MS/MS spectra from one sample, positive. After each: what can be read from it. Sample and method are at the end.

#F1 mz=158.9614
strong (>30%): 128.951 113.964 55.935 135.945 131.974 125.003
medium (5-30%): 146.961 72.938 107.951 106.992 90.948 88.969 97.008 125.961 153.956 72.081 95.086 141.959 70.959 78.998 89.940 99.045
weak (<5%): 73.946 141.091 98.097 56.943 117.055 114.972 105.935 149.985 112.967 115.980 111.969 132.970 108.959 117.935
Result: Likely inorganic or metal-containing ion. Confidence 0.80. Elutes at 2.5 min.

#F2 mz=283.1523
strong (>30%): 283.152 [precursor]
medium (5-30%): 265.142 [C13H22NaO4+ loss of H2O] 99.045 [C5H7O2+] 266.146 247.133
weak (<5%): 109.065 [C7H9O+] 205.122 [C13H17O2+ loss of H7NaO3] 123.080 [C8H11O+] 164.930 95.050 [C6H7O+] 189.091 99.081 [C6H11O+] 127.075 [C7H11O2+] 229.122 91.887 119.086 [C9H11+] 183.102 [C10H15O3+] 161.096 [C11H13O+] 207.101 81.071 [C6H9+] 223.133 [C13H19O3+ loss of H5NaO2] 93.070 [C7H9+] 101.060 [C5H9O2+] 85.065 [C5H9O+] 83.050 [C5H7O+] 149.096 [C10H13O+] 187.112 [C13H15O+ loss of H9NaO4] 167.107 [C10H15O2+] 100.047 206.126 177.092 [C11H13O2+] 153.091 [C9H13O2+] 155.044 95.086 [C7H11+] 179.108 [C11H15O2+] 133.102 [C10H13+]
Result: Ion C13H24NaO5+, likely [M+Na]+ of C13H24O5; structure open. A better scan would help confirm this. Confidence 0.77. Elutes at 2.5 min.

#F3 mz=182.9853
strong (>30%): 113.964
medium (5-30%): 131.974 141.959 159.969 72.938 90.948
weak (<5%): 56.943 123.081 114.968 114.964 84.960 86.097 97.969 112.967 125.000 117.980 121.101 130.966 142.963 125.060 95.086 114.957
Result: Likely inorganic or metal-containing ion. Confidence 0.80. Elutes at 2.5 min.

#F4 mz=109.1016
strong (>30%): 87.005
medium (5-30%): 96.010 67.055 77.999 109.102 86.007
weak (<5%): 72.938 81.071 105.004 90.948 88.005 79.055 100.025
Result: Ion formula C8H13+; adduct and structure open. A better scan would help confirm this. Much of the strong signal is not assigned to this ion. Elutes at 2.5 min.

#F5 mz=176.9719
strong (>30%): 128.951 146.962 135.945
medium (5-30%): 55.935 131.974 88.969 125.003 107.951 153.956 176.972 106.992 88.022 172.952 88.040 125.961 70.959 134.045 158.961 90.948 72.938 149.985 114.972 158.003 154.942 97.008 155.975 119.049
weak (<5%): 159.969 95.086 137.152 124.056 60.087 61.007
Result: Likely inorganic or metal-containing ion. Confidence 0.80. Elutes at 2.6 min.

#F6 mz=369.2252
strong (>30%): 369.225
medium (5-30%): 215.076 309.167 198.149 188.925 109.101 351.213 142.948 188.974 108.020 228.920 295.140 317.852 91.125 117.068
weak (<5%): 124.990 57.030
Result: Tentative composition C18H34NaO6+. A better scan would help confirm this. Elutes at 2.6 min.

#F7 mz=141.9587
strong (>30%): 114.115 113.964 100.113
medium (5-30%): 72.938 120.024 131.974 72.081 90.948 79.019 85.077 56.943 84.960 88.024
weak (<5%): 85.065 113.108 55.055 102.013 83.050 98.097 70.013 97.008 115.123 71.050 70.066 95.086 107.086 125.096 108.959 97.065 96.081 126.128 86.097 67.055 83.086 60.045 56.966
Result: Likely inorganic or metal-containing ion. Confidence 0.80. Elutes at 2.7 min.

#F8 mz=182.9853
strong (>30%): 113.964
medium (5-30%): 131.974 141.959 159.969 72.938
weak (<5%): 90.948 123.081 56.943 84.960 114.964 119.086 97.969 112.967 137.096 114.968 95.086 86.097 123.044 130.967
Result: Likely inorganic or metal-containing ion. Confidence 0.80. Elutes at 2.7 min.

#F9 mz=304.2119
strong (>30%): 59.050 [C3H7O+] 148.061 243.160 [C13H23O4+ loss of C2H7NO] 130.050 99.045 [C5H7O2+]
medium (5-30%): 88.040 137.046 84.045 253.881 90.977 102.055 74.097 288.127 207.138 [C13H19O2+ loss of C2H11NO3] 125.097 [C8H13O+] 143.107 [C8H15O2+] 91.888 127.076 [C7H11O2+] 123.081 [C8H11O+] 181.122 121.102 [C9H13+] 81.071 [C6H9+] 253.144 99.081 [C6H11O+] 149.096 [C10H13O+] 270.115 251.127 242.120 93.071 [C7H9+] 241.144 [C13H21O4+ loss of C2H9NO] 109.065 [C7H9O+] 165.128 [C11H17O+] 147.117 [C11H15+] 269.138 131.086 [C10H11+] 95.086 [C7H11+]
Result: Tentative composition C15H30NO5+. Confidence 0.63. Elutes at 2.7 min.

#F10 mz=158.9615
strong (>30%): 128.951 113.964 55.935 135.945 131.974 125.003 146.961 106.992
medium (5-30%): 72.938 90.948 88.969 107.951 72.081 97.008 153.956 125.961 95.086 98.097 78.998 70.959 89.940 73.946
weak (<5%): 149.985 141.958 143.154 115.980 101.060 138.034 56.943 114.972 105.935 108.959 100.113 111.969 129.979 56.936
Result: Likely inorganic or metal-containing ion. Confidence 0.80. Elutes at 2.7 min.

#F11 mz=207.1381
strong (>30%): 84.960 149.096 [C10H13O+ loss of C3H6O] 73.065 [C4H9O+] 143.997
medium (5-30%): 125.986 207.138 [precursor] 151.112 [C10H15O+ loss of C3H4O] 123.081 [C8H11O+ loss of C5H8O] 150.100 102.971 184.970 107.086 [C8H11+] 121.101 [C9H13+ loss of C4H6O2] 99.045 [C5H7O2+] 133.101 [C10H13+ loss of C3H6O2] 189.127 [C13H17O+ loss of H2O] 131.086 [C10H11+ loss of C3H8O2] 165.128 [C11H17O+ loss of C2H2O] 71.050 [C4H7O+] 149.060 [C9H9O2+ loss of C4H10] 93.070 [C7H9+] 85.065 [C5H9O+] 99.081 [C6H11O+] 147.117 [C11H15+ loss of C2H4O2] 121.065 [C8H9O+ loss of C5H10O] 135.081 [C9H11O+ loss of C4H8O] 83.050 [C5H7O+] 145.101 [C11H13+ loss of C2H6O2] 105.070 [C8H9+] 153.091 [C9H13O2+ loss of C4H6] 151.075 [C9H11O2+ loss of C4H8] 81.071 [C6H9+] 106.042 147.081 [C10H11O+ loss of C3H8O] 163.112 [C11H15O+ loss of C2H4O] 109.102 [C8H13+ loss of C5H6O2]
Result: Ion formula C13H19O2+; adduct and structure open. May be an in-source fragment. Confidence 0.99. Elutes at 2.7 min.

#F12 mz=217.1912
strong (>30%): 95.086 [C7H11+] 139.112 [C9H15O+ loss of C2H10N2O] 113.060 [C6H9O2+] 113.096 [C7H13O+] 121.101 [C9H13+ loss of C2H12N2O2] 173.117 155.107 61.040 172.133 [C9H18NO2+ loss of C2H7N]
medium (5-30%): 93.070 [C7H9+] 172.953 157.122 [C9H17O2+ loss of C2H8N2] 109.102 [C8H13+] 176.972 79.055 [C6H7+] 67.055 [C5H7+] 85.102 [C6H13+] 137.096 81.070 [C6H9+] 140.115 69.071 [C5H9+] 128.951 154.942 97.065 [C6H9O+] 201.112 96.089 190.963 83.050 [C5H7O+] 155.070 183.101 91.889 156.138 [C9H18NO+ loss of C2H7NO] 122.105 123.081 55.055 [C4H7+] 87.056 [C3H7N2O+]
Result: Tentative composition C11H25N2O2+. This ion alone may not settle the call. Confidence 0.86. Elutes at 2.8 min.

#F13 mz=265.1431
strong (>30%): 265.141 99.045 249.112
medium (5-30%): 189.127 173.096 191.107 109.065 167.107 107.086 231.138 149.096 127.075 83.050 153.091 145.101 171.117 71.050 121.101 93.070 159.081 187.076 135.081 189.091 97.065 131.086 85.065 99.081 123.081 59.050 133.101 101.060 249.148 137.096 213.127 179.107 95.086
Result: Fragments with one fitting formula: 173.096 C12H13O+, 159.081 C11H11O+, 149.096 C10H13O+, 145.101 C11H13+, 137.096 C9H13O+, 135.081 C9H11O+, 131.086 C10H11+, 127.075 C7H11O2+, 123.081 C8H11O+, 121.101 C9H13+, 109.065 C7H9O+, 107.086 C8H11+, 101.060 C5H9O2+, 99.081 C6H11O+, 99.045 C5H7O2+, 97.065 C6H9O+, 95.086 C7H11+, 93.070 C7H9+, 85.065 C5H9O+, 83.050 C5H7O+, 71.050 C4H7O+. Elutes at 2.8 min.

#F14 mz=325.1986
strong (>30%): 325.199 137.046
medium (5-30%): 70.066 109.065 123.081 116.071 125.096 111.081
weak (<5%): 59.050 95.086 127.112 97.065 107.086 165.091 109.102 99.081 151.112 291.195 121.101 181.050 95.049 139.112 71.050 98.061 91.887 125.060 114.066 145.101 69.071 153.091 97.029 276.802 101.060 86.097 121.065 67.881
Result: Fragments with one fitting formula: 139.112 C9H15O+, 137.046 C5H5N4O+, 127.112 C8H15O+, 125.096 C8H13O+, 125.060 C7H9O2+, 123.081 C8H11O+, 121.101 C9H13+, 121.065 C8H9O+, 116.071 C5H10NO2+, 114.066 C4H8N3O+, 111.081 C7H11O+, 109.102 C8H13+, 109.065 C7H9O+, 107.086 C8H11+, 101.060 C5H9O2+, 99.081 C6H11O+, 98.061 C5H8NO+, 97.065 C6H9O+, 97.029 C5H5O2+, 95.086 C7H11+, 95.049 C6H7O+, 86.097 C5H12N+, 71.050 C4H7O+. Elutes at 2.8 min.

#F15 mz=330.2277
strong (>30%): 251.164 [C15H23O3+ loss of C2H9NO2] 267.159 [C15H23O4+ loss of C2H9NO] 209.117 169.122 [C10H17O2+]
medium (5-30%): 233.154 [C15H21O2+ loss of C2H11NO3] 330.228 [precursor] 151.112 [C10H15O+] 249.148 [C15H21O3+ loss of C2H11NO2] 99.045 [C5H7O2+] 284.223 [C16H30NO3+ loss of CH2O2] 268.163 125.096 [C8H13O+] 175.112 [C12H15O+] 123.081 [C8H11O+] 93.070 [C7H9+] 133.101 [C10H13+] 109.065 [C7H9O+] 167.107 [C10H15O2+] 149.096 [C10H13O+] 85.065 [C5H9O+] 207.138 121.101 [C9H13+] 111.081 [C7H11O+] 135.081 [C9H11O+] 127.076 [C7H11O2+] 169.085 [C9H13O3+] 191.107 107.086 [C8H11+]
weak (<5%): 269.175 [C15H25O4+ loss of C2H7NO] 231.139 [C15H19O2+ loss of C2H13NO3] 215.143 [C15H19O+] 74.097 95.086 [C7H11+] 139.112 [C9H15O+] 193.123 141.091 [C8H13O2+]
Result: Ion C17H32NO5+, likely [M+NH4]+ of C17H28O5; structure open. Confidence 0.85. Elutes at 3.0 min.
Candidates for C17H28O5 [M+NH4]+, with the chance of each: Arteether, CCOC1OC2OC3(C)CCC4C(C)CCC(C1C)C24OO3 0.23 | not listed 0.77

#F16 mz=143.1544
strong (>30%): 114.115 100.113 [C6H14N+ loss of C2H5N] 84.960
medium (5-30%): 121.966 72.081 [C4H10N+ loss of C4H9N] 120.024 143.154 [precursor] 79.019 85.077 [C4H9N2+ loss of C4H10] 122.020 103.956 115.119 102.971 88.024
weak (<5%): 102.013 98.097 [C6H12N+ loss of C2H7N] 97.008 70.013 62.930 86.097 101.116 113.108 71.050 85.065 55.055 56.966 58.066 126.128 116.972 120.981 74.097 98.060 115.123 72.938 97.102 113.964
Result: Ion C8H19N2+, likely [M+H]+ of C8H18N2; structure open. Confidence 0.73. Elutes at 3.0 min.

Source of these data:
Source: Homo sapiens
MS platform: Q Exactive
Study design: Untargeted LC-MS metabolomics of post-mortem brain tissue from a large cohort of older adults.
Material: brain tissue
Dataset: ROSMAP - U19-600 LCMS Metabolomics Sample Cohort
Keywords: brain
